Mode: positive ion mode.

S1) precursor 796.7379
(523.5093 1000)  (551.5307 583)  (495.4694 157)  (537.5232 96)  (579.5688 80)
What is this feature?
Ion formula probably C49H98NO6+. Observed at 4279 s.
Peak formulas, by exact mass: 537.5232 = C35H69O3+; 523.5093 = C34H67O3+

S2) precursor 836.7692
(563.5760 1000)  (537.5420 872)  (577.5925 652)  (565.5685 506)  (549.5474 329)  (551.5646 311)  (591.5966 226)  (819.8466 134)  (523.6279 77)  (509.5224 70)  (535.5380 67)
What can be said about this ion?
Ion formula C52H102NO6+; adduct and structure open. Class: Glycerolipids. A better scan would help confirm this. Confidence 0.98. Observed at 4300 s.
Peak formulas, by exact mass: 577.5925 = C39H77O2+; 563.5760 = C38H75O2+

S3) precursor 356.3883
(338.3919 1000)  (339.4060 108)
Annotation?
Ion formula C23H50NO+; adduct and structure open. A better scan would help confirm this. Much of the strong signal is not assigned to this ion. Observed at 4279 s.

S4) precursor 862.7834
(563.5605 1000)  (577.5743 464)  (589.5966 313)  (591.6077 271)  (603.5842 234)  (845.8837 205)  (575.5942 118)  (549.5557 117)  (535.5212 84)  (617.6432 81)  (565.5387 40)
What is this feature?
Ion formula C54H104NO6+; adduct and structure open. A better scan would help confirm this. Observed at 4303 s.

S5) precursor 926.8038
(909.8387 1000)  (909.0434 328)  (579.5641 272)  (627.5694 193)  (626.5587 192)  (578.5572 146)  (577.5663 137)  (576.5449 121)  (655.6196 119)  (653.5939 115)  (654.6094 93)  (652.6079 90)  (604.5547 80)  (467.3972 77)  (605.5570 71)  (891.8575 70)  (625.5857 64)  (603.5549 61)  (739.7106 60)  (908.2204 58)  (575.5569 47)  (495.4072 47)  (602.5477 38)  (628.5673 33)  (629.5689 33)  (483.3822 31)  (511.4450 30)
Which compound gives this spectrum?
Ion formula probably C59H106NO6+. The selected precursor is its M+2 isotope peak. Observed at 4271 s.

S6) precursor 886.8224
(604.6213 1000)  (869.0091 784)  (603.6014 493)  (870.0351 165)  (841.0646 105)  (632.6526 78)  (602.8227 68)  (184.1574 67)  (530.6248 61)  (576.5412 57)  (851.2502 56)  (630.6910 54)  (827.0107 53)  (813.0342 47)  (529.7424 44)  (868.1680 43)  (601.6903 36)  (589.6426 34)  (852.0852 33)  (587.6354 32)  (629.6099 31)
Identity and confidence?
Ion formula probably C57H108NO5+. A better scan would help confirm this. Observed at 4321 s.

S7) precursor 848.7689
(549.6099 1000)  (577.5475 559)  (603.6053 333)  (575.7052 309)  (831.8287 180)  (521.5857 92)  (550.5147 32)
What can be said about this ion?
Ion formula probably C53H102NO6+. Observed at 4276 s.

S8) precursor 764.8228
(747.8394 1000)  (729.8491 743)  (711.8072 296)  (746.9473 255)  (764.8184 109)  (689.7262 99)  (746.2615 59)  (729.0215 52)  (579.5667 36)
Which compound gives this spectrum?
Ion formula probably C51H106NO2+. A better scan would help confirm this. Much of the strong signal is not assigned to this ion. Observed at 4297 s.

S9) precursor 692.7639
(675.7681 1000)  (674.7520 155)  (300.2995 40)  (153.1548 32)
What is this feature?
Reads as inorganic or metal-containing ion. A better scan would help confirm this. Confidence 0.77. Observed at 4313 s.

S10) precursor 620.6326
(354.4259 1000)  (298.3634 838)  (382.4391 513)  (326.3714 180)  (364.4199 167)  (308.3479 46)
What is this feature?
Ion formula C41H82NO2+; adduct and structure open. A better scan would help confirm this. Much of the strong signal is not assigned to this ion. Observed at 4296 s.

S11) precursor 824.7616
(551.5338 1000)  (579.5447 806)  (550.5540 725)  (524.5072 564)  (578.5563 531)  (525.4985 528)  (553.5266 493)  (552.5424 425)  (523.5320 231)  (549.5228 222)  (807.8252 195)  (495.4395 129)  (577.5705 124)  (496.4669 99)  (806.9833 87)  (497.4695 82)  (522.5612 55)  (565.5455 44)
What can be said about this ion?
Ion formula probably C51H100NO6+. The selected precursor is its M+2 isotope peak. Observed at 4283 s.

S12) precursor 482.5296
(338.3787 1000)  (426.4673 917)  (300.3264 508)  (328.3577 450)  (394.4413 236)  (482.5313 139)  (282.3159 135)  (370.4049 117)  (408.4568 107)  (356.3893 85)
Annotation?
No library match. Candidate ion formulas, none certain: C32H68NO+ (95% of fragment height). The first would be C32H67NO as [M+H]+. Assuming C32H68NO+: assigned ions: 426.4673 C28H60NO+, 408.4568 C28H58N+, 394.4413 C27H56N+, 370.4049 C24H52NO+, 356.3893 C23H50NO+, 338.3787 C23H48N+, 328.3577 C21H46NO+, 300.3264 C19H42NO+, 282.3159 C19H40N+. Neutral losses: C4H8 to 426.4673. Observed at 4319 s.

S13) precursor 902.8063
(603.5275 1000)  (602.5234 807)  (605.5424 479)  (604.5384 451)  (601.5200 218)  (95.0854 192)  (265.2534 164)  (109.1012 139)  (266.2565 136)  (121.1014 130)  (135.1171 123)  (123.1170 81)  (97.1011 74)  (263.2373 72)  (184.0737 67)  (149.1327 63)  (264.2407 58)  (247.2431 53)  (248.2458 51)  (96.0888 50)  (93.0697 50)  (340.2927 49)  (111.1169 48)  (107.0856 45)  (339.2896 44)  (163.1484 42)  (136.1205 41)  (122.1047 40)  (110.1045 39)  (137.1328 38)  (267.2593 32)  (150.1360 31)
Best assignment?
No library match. No formula scored well. Small ions: 149.1327 C11H17+, 135.1171 C10H15+, 123.1170 C9H15+, 121.1014 C9H13+, 109.1012 C8H13+, 97.1011 C7H13+, 95.0854 C7H11+. Observed at 4288 s.

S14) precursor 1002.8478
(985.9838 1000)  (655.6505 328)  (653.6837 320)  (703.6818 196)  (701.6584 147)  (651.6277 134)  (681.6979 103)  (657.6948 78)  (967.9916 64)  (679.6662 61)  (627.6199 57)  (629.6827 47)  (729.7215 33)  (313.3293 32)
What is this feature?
Ion formula probably C65H112NO6+. Observed at 4305 s.

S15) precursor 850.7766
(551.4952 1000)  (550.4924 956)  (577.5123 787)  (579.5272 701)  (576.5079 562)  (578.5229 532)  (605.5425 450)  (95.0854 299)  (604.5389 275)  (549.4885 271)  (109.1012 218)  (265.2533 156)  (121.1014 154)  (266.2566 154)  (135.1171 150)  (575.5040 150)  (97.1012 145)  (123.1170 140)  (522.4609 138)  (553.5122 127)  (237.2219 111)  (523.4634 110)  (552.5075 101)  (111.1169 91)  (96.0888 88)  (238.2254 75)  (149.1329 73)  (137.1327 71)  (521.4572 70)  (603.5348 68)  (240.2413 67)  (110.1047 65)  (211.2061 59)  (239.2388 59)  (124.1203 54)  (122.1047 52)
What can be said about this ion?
Ion formula probably C53H102NO6+. The selected precursor is its M+2 isotope peak. Observed at 4281 s.

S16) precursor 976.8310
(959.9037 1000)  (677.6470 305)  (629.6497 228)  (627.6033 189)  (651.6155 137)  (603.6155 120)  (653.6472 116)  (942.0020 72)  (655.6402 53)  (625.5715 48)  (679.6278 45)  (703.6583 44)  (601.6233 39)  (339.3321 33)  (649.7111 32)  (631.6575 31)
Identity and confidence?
Ion formula probably C63H110NO6+. Observed at 4290 s.

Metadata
Source: Homo sapiens
MS platform: LTQ Orbitrap Velos
Time: 24 h
Material: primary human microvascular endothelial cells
Extract: MPLEx chloroform phase (lipids)
Treatment: mock infection
Method: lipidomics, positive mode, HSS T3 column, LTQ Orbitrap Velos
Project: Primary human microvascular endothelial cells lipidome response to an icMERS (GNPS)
